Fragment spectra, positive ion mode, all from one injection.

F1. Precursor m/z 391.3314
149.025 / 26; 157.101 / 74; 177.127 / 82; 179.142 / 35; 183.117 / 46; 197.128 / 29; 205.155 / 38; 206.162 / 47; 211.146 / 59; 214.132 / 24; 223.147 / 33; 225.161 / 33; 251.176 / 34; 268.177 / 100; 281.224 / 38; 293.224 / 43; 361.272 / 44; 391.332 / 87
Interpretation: Unknown. Retention time: 9.0 min.

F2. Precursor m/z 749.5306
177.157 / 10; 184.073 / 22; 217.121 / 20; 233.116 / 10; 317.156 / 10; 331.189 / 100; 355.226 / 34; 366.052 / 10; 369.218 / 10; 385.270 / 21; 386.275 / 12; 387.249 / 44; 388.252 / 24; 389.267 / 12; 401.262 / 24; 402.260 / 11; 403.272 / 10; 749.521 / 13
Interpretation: Tentative formulas, best first: C42H73N2O9+, score 0.11. Retention time: 9.5 min.

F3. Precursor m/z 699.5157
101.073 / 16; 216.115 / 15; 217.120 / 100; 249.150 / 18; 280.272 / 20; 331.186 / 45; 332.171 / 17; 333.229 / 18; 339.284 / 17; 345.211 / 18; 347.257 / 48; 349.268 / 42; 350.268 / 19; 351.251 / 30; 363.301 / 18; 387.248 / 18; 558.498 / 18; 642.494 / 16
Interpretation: Mass differences fit C2H8NO4P to 558.498. Tentative formulas, best first: C38H71N2O9+, score 0.08. Retention time: 9.6 min.

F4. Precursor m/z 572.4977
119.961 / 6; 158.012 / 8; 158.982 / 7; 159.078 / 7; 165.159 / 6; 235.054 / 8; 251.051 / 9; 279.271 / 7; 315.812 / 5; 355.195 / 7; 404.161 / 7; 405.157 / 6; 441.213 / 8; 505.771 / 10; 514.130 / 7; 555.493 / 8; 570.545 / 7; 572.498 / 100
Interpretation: Composition C35H67NNaO3+; not identified further. Another ion of the same compound would help confirm this. Retention time: 9.8 min.

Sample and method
Organism or sample type: Oculina patagonica
Instrument: maXis
This injection: method: C18 reversed phase, ESI positive, maXis Q-TOF; treatment: coral with the two vibrios in the same membrane; material: coral tissue; setting: 20 °C
Title: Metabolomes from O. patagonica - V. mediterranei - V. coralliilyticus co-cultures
Keywords: Coral, vibrio, Coral bleaching
